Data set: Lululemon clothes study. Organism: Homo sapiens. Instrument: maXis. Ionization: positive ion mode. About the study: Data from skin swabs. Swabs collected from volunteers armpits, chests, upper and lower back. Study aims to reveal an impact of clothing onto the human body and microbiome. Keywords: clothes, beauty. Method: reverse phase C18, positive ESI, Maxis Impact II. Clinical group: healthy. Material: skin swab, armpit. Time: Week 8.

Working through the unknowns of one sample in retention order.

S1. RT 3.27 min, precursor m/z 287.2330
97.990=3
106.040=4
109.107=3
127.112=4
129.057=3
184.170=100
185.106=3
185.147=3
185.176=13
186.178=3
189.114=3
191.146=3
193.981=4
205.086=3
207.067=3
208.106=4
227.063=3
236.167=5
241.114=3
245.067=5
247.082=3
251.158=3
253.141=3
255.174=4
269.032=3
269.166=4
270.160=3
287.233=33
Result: Likely carboxymethyl-dimethyl-[3-(octanoylamino)propyl]azanium, CCCCCCCC(=O)NCCC[N+](C)(C)CC(=O)[O-] (C15H30N2O3, [M+H]+). A better scan would help confirm this. Confidence 0.72.
Ranked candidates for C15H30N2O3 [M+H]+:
carboxymethyl-dimethyl-[3-(octanoylamino)propyl]azanium, CCCCCCCC(=O)NCCC[N+](C)(C)CC(=O)[O-] (0.72)
other (0.28)
Peak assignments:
184.170 C11H22NO+ from *CCCNC(=O)CCCCCCC
287.233 precursor

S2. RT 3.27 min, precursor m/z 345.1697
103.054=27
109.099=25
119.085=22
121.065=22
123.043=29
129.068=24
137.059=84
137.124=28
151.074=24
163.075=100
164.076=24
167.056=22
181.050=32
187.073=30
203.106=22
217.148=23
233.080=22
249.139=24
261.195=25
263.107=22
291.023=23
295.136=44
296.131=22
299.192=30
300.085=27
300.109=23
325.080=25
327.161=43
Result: Likely formula C20H24O5 ([M+H]+, ion C20H25O5+). Confidence 0.78.
Ranked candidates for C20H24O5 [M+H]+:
3,4-Divanillyltetrahydrofuran, COc1cc(CC2COCC2Cc2ccc(O)c(OC)c2)ccc1O (0.11)
other (0.89)
Peak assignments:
103.054 C8H7+
119.085 C9H11+
121.065 C8H9O+
123.043 C7H7O2+
137.059 C8H9O2+
151.074 C9H11O2+
163.075 C10H11O2+
181.050 C9H9O4+
187.073 C12H11O2+
203.106 C13H15O2+
233.080 C13H13O4+
263.107 C18H15O2+ (C2H10O3 lost)
295.136 C19H19O3+ (CH6O2 lost)
327.161 C20H23O4+ (H2O lost)

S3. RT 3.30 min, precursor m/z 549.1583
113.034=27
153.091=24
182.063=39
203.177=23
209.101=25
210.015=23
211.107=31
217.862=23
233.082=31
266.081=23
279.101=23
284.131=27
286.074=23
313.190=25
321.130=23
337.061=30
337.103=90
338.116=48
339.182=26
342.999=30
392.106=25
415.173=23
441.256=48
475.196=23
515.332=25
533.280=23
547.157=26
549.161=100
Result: Likely formula C24H30O13 ([M+Na]+, ion C24H30NaO13+). Another ion of the same compound would help confirm this. Confidence 0.87.
Peak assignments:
153.091 C9H13O2+
209.101 C8H17O6+
211.107 C13H16NaO+
233.082 C13H13O4+
337.103 C18H18NaO5+

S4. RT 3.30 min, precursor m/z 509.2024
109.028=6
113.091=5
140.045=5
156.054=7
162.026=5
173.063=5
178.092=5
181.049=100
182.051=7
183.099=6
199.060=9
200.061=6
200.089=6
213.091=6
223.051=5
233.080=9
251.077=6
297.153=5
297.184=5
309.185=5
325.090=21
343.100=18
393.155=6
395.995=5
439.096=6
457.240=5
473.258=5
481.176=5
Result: Tentative composition C25H33O11+. Confidence 0.71.
Peak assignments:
109.028 C6H5O2+
181.049 C9H9O4+
199.060 C9H11O5+
213.091 C14H13O2+
233.080 C13H13O4+
251.077 C9H15O8+
297.153 C12H25O8+
297.184 C20H25O2+
309.185 C21H25O2+
325.090 C15H17O8+
343.100 C15H19O9+
393.155 C20H25O8+
481.176 C23H29O11+ (C2H4 lost)

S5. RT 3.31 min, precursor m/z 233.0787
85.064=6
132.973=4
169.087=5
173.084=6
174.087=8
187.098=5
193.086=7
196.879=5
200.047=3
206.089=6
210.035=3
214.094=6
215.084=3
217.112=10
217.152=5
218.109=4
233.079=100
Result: Tentative composition C11H14NaO4+. Another ion of the same compound would help confirm this.

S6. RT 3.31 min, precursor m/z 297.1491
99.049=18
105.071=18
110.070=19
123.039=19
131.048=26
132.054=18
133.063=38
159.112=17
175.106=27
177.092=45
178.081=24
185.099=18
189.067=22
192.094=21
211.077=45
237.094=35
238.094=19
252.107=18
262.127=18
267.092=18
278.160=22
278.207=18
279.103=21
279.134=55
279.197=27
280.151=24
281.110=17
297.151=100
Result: Tentative composition C19H21O3+. Some main peaks are unassigned, so the spectrum may be mixed.

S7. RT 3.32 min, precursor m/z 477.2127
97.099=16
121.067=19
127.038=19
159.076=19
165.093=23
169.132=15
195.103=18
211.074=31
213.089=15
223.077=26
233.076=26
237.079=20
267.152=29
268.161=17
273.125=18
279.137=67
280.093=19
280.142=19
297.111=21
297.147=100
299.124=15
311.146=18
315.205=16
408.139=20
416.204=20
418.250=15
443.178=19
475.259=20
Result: Tentative composition C25H33O9+. Some main peaks are unassigned, so the spectrum may be mixed.

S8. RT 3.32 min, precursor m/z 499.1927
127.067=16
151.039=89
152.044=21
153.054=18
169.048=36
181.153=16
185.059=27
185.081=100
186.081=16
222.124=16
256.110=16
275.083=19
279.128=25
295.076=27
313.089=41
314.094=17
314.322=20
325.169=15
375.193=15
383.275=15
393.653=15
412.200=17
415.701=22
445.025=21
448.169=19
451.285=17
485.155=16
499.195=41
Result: Tentative composition C25H32NaO9+. Another ion of the same compound would help confirm this. Confidence 0.77.
Peak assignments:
151.039 C8H7O3+
153.054 C8H9O3+
185.081 C9H13O4+
295.076 C12H16NaO7+
375.193 C23H28NaO3+
499.195 precursor

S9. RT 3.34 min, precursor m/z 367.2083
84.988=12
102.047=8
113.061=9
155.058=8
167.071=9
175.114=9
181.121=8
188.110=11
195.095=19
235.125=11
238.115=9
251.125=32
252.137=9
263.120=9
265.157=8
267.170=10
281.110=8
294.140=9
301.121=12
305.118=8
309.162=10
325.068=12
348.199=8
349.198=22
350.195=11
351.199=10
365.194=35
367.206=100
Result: Tentative composition C18H32NaO6+. Another ion of the same compound would help confirm this.

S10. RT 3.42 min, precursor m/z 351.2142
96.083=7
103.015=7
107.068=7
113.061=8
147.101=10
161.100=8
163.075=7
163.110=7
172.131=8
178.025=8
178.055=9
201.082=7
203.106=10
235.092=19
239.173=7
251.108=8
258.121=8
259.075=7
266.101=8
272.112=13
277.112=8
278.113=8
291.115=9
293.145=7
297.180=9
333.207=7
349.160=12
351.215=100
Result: Tentative composition C20H31O5+. A better scan would help confirm this.

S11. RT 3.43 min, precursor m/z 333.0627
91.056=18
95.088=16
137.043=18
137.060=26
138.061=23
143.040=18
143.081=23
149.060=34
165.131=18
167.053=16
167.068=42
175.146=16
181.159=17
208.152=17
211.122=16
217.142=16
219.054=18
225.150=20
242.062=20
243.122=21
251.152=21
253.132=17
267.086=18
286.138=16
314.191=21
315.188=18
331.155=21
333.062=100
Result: Composition C12H14N4NaO4S+; not identified further. Another ion of the same compound would help confirm this.

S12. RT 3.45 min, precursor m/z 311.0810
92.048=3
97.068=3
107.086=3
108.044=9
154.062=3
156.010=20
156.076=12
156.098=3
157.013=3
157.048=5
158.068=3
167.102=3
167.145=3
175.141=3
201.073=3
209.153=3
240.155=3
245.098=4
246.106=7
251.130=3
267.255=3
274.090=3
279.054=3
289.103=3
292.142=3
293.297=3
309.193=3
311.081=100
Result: [M+H]+ of C12H14N4O4S; probably Sulfadimethoxine, COc1cc(NS(=O)(=O)c2ccc(N)cc2)nc(OC)n1 or a near isomer. Class: Benzene and substituted derivatives. Confidence 0.89.
Ranked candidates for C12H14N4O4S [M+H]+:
Sulfadimethoxine, COc1cc(NS(=O)(=O)c2ccc(N)cc2)nc(OC)n1 (0.35)
Sulfadoxine, COc1ncnc(NS(=O)(=O)c2ccc(N)cc2)c1OC (0.33)
sulphamoprine, COc1cc(OC)nc(NS(=O)(=O)c2ccc(N)cc2)n1 (0.08)
COc1cc(NS(=O)(=O)c2ccc(N)cc2)nc(CO)n1 (in silico) (0.03)
other (0.21)
Peak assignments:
92.048 C6H6N+
107.086 C8H11+
108.044 C6H6NO+
154.062 C6H8N3O2+
156.076 C6H10N3O2+
279.054 C11H11N4O3S+ (CH4O lost)
311.081 precursor

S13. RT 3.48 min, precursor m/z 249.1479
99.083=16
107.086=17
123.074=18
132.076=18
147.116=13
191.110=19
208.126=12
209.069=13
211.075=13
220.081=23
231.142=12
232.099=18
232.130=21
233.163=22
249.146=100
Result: Tentative composition C13H22NaO3+. Another ion of the same compound would help confirm this.

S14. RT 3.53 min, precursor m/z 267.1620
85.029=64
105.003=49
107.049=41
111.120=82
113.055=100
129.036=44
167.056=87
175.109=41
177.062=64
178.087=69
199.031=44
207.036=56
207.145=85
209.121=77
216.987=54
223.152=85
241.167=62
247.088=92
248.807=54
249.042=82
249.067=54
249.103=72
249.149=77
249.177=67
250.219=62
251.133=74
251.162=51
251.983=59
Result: Tentative composition C15H23O4+. A better scan would help confirm this. Some main peaks are unassigned, so the spectrum may be mixed.

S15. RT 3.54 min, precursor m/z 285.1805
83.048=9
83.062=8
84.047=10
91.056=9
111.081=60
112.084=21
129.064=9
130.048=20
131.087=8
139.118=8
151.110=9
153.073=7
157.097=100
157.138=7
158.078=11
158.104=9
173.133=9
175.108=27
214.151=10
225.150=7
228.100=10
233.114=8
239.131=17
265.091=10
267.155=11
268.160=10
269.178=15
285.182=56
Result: Likely formula C14H24N2O4 ([M+H]+, ion C14H25N2O4+). Class: Carboxylic acids and derivatives. A better scan would help confirm this. Confidence 0.75.
Peak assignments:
83.048 C5H7O+
83.062 C4H7N2+
91.056 C7H7+
111.081 C7H11O+
129.064 C5H9N2O2+
131.087 C10H11+
157.097 C7H13N2O2+
173.133 C13H17+
175.108 C7H15N2O3+
225.150 C13H21O3+ (CH4N2O lost)
285.182 precursor

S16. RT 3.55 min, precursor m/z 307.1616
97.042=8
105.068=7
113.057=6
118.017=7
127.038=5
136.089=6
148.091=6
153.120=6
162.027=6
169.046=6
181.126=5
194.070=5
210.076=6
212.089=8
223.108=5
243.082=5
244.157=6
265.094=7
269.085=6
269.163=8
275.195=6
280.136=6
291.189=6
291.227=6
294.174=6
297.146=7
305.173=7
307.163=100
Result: Likely formula C14H24N2O4 ([M+Na]+, ion C14H24N2NaO4+). Another ion of the same compound would help confirm this. Confidence 0.71.
Peak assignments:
113.057 C4H10NaO2+
169.046 C6H10NaO4+
212.089 C8H15NNaO4+ (C6H9N lost)
244.157 C12H22NO4+ (C2H2NNa lost)
307.163 precursor

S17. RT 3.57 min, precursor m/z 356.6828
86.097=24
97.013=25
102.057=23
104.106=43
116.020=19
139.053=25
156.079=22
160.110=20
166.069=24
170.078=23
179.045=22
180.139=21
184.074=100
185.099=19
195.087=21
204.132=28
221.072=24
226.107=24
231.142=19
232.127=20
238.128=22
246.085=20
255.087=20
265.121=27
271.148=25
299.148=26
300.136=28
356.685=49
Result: By mass alone: 104.106 C5H14NO+, 86.097 C5H12N+. Possible markers: 104.106 (choline). No confident formula. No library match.

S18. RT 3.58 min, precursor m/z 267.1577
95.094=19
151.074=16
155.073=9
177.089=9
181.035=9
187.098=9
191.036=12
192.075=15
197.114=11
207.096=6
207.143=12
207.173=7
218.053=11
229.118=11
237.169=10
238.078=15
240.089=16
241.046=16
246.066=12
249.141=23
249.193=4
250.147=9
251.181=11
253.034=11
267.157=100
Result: Tentative composition C15H23O4+. A better scan would help confirm this. Some main peaks are unassigned, so the spectrum may be mixed.

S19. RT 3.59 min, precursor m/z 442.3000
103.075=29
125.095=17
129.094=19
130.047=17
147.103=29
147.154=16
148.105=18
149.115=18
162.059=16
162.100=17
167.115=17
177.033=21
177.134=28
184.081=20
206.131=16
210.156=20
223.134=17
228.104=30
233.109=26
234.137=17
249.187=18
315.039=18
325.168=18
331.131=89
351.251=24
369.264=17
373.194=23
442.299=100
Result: Tentative composition C20H44NO9+. The call may need more than this one scan. Some main peaks are unassigned, so the spectrum may be mixed.
